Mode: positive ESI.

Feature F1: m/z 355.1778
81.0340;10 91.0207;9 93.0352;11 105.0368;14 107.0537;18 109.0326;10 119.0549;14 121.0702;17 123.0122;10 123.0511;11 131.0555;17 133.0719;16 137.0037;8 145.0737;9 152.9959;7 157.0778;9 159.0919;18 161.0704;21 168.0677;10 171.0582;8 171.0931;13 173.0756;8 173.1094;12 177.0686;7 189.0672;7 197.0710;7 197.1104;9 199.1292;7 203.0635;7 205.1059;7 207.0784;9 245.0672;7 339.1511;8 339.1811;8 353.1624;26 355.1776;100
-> Low-mass fragments fit 81.0340 C5H5O+. Elutes at 3.9 min.

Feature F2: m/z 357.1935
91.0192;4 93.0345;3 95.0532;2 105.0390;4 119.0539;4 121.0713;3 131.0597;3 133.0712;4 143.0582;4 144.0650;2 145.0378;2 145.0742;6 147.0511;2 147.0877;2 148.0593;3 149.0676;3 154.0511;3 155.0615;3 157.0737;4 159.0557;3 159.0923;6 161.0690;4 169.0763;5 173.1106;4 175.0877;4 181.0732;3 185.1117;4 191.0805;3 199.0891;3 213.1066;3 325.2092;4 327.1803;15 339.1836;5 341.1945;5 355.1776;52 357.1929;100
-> Tentative formulas, best first: C17H30N2O4P+ 0.21; C19H25N4O3+ 0.08. Elutes at 3.9 min.

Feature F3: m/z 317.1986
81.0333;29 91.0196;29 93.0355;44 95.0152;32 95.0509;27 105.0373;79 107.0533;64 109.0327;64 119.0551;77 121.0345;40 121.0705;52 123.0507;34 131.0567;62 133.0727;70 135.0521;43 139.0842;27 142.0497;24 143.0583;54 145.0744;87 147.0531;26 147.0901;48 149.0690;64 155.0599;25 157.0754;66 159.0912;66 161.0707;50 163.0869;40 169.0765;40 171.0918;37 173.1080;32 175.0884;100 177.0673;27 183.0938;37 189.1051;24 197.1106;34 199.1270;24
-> Low-mass fragments fit 169.0765 C11H9N2+, 81.0333 C5H5O+. Elutes at 3.8 min.

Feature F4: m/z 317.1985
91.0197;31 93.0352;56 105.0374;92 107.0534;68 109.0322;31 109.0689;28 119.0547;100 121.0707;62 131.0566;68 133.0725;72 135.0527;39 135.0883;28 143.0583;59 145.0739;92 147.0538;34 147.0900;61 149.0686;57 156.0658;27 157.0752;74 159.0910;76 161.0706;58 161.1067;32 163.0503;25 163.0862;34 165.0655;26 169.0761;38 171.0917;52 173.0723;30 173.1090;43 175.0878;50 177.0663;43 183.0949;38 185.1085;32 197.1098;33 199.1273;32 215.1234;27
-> Unknown. Elutes at 4.0 min.

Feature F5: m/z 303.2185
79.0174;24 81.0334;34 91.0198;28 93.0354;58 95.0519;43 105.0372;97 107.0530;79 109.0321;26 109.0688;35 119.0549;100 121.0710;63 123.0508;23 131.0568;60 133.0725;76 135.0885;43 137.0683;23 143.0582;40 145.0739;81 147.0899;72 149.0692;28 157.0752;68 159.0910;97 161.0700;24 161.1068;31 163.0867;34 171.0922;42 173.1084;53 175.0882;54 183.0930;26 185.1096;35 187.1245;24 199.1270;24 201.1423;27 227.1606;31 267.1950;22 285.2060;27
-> Low-mass fragments fit 161.1068 C10H13N2+, 81.0334 C5H5O+, 79.0174 C5H3O+. Elutes at 3.8 min.

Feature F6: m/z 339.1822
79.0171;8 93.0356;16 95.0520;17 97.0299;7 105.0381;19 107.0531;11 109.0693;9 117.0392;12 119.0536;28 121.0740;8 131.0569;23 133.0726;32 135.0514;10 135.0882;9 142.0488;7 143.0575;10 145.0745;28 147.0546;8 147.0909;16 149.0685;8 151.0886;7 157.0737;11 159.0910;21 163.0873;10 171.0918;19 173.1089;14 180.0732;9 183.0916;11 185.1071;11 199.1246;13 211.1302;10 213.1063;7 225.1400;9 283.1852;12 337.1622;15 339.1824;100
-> Tentative composition C19H23N4O2+. Elutes at 4.0 min.

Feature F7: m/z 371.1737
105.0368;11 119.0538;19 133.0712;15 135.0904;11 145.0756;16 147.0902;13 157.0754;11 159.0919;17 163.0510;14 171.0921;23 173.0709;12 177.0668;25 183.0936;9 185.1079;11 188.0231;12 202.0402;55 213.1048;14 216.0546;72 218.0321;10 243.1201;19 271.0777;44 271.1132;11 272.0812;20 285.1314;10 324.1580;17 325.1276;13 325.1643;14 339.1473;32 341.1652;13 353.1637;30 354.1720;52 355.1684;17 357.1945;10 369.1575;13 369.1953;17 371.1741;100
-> Neutral losses: CH4O to 339.1473. Low-mass fragments fit 157.0754 C10H9N2+. Elutes at 3.8 min.

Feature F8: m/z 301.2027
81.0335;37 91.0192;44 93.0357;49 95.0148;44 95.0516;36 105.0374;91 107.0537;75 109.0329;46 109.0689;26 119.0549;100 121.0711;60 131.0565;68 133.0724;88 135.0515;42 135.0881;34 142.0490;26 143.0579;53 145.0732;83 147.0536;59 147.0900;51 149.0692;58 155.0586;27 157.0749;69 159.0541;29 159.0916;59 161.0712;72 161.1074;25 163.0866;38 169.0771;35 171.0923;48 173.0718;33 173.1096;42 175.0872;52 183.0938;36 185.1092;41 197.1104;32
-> Low-mass fragments fit 161.1074 C10H13N2+, 81.0335 C5H5O+. Elutes at 3.8 min.

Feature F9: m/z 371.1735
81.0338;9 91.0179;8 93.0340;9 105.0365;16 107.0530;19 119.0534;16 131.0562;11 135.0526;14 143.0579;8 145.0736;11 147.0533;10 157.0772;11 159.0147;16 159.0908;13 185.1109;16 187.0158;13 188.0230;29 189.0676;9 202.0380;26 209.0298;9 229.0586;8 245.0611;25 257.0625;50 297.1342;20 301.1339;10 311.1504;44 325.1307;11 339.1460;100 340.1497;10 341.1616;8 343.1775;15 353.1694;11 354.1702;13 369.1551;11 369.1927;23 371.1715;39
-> Neutral losses: CO to 343.1775, CH4O to 339.1460, C2H6O to 325.1307. Low-mass fragments fit 93.0340 C6H5O+, 81.0338 C5H5O+. Elutes at 3.9 min.

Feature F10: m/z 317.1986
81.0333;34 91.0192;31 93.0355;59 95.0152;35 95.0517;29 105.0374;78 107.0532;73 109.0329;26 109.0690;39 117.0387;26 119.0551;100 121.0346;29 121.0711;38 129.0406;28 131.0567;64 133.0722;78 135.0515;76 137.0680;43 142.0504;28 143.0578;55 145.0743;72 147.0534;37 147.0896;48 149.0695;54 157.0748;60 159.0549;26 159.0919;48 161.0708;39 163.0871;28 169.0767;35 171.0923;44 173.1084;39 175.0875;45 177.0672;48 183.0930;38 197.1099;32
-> Low-mass fragments fit 169.0767 C11H9N2+, 81.0333 C5H5O+. Elutes at 4.0 min.

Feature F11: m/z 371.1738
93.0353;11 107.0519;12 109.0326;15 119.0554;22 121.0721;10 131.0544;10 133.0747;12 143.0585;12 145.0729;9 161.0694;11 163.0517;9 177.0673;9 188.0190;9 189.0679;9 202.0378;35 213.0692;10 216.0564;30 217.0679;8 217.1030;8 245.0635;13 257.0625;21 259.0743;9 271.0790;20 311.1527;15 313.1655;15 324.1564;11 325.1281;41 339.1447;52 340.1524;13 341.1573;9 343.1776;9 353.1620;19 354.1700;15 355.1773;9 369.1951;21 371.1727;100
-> Neutral losses: H2O to 353.1620, CO to 343.1776, C2H4O2 to 311.1527. Elutes at 3.8 min.

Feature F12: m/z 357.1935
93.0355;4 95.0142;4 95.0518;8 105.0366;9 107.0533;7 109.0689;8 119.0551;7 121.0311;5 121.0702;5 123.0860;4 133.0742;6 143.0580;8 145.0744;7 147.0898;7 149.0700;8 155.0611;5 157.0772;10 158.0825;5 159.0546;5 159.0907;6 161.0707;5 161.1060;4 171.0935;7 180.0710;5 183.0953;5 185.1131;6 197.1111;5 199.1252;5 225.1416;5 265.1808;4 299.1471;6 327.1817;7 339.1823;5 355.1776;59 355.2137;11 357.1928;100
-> Neutral losses: CH2O to 327.1817. Tentative formulas, best first: C17H30N2O4P+ 0.25. Elutes at 4.0 min.

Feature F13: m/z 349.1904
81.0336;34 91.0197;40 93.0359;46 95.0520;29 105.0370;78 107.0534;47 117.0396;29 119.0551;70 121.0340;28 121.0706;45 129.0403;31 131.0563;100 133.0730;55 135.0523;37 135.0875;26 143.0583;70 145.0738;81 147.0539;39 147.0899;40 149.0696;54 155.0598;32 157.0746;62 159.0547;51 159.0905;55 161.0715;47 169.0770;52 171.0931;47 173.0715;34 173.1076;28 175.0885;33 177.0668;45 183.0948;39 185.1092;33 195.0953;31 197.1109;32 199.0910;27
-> Low-mass fragments fit 81.0336 C5H5O+. Elutes at 4.0 min.

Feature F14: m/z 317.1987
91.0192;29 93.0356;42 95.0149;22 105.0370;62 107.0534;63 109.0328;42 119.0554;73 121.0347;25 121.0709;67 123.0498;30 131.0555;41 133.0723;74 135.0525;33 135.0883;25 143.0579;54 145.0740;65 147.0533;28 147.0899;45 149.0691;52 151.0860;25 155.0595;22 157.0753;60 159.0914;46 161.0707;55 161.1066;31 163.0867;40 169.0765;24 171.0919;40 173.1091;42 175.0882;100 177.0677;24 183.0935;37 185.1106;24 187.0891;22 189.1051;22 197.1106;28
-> Low-mass fragments fit 169.0765 C11H9N2+. Elutes at 3.8 min.

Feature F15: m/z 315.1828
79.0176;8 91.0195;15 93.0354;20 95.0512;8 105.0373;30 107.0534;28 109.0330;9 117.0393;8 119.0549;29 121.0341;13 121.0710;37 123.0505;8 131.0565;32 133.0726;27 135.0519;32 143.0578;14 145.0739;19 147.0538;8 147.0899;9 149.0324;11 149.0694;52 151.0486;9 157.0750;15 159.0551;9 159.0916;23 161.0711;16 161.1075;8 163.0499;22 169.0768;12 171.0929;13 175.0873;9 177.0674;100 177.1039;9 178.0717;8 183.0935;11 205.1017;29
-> Low-mass fragments fit 161.1075 C10H13N2+, 79.0176 C5H3O+. Elutes at 3.9 min.

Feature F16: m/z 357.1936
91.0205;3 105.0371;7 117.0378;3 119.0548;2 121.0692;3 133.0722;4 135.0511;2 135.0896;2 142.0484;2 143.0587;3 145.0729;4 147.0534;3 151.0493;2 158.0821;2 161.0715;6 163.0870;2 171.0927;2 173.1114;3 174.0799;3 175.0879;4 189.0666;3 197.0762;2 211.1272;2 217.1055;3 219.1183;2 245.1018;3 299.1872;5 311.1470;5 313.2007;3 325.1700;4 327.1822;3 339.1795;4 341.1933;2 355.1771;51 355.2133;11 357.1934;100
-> Tentative formulas, best first: C17H30N2O4P+ 0.30. Elutes at 3.8 min.

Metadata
Source: Sarcophyton glaucum
Mass spectrometer: maXis
Extract: dichloromethane-methanol (1:1)
Method: C18 reverse phase, ESI positive, maXis
Genotype: clade D
Material: soft coral tissue, dried
Latitude and longitude as deposited: 7.08 N, 134.26 E
Dataset: Sarcophyton coral samples from Palau
